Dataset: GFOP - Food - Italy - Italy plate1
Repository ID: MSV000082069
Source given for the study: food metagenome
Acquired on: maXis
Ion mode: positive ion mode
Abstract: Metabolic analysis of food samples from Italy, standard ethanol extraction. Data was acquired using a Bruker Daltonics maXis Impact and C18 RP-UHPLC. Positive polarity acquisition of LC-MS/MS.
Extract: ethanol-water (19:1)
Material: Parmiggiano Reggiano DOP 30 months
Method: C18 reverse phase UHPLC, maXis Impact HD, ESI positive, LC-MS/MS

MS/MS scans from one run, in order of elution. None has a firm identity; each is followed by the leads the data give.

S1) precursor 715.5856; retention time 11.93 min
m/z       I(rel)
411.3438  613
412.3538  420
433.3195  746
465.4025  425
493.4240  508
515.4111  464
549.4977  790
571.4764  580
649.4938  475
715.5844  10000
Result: Tentative composition C45H79O6+.
Peak assignments: m/z 411.3438 C25H47O4+; m/z 465.4025 C33H53O+; m/z 493.4240 C31H57O4+; m/z 515.4111 C33H55O4+; m/z 549.4977 C39H65O+; m/z 715.5844 C45H79O6+ precursor

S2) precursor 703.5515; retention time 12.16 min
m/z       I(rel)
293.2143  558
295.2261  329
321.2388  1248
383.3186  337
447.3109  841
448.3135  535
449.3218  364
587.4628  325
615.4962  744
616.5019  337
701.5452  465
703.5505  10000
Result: Tentative composition C41H76NaO7+.
Peak assignments: m/z 295.2261 C18H31O3+; m/z 587.4628 C35H64NaO5+

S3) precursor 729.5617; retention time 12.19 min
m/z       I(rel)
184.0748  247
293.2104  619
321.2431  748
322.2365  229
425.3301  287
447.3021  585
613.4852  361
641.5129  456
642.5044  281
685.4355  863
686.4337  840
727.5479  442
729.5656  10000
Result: Tentative composition C43H78NaO7+. A better scan would help confirm this.

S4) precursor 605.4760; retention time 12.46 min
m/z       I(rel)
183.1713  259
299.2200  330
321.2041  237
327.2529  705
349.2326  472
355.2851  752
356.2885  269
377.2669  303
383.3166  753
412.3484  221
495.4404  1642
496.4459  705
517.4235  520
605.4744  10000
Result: Tentative composition C35H66NaO6+.
Peak assignments: m/z 183.1713 C12H23O+; m/z 327.2529 C19H35O4+; m/z 349.2326 C19H34NaO4+; m/z 355.2851 C21H39O4+; m/z 377.2669 C21H38NaO4+; m/z 383.3166 C23H43O4+; m/z 495.4404 C31H59O4+; m/z 605.4744 C35H66NaO6+ precursor

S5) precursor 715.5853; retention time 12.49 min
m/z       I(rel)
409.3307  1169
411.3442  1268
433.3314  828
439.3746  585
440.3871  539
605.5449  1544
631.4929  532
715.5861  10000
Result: Ion C43H80NaO6+, likely [M+Na]+ of C43H80O6; structure open. Likely class: Glycerolipids. (p = 0.92).
Peak assignments: m/z 409.3307 C25H45O4+; m/z 433.3314 C27H45O4+; m/z 631.4929 C37H68NaO6+; m/z 715.5861 C43H80NaO6+ precursor

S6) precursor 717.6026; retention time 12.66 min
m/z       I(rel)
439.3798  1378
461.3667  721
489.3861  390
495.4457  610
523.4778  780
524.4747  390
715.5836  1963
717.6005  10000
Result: Composition C43H82NaO6+; not identified further. Likely class: Glycerolipids. (p = 0.92).
Peak assignments: m/z 439.3798 C27H51O4+; m/z 489.3861 C29H54NaO4+; m/z 495.4457 C33H60NaO+; m/z 523.4778 C35H64NaO+; m/z 717.6005 C43H82NaO6+ precursor

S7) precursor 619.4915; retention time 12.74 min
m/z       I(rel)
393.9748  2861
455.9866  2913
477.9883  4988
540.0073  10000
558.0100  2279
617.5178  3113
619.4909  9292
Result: Composition C36H68NaO6+; not identified further. A better scan would help confirm this. Much of the strong signal is not assigned to this ion.
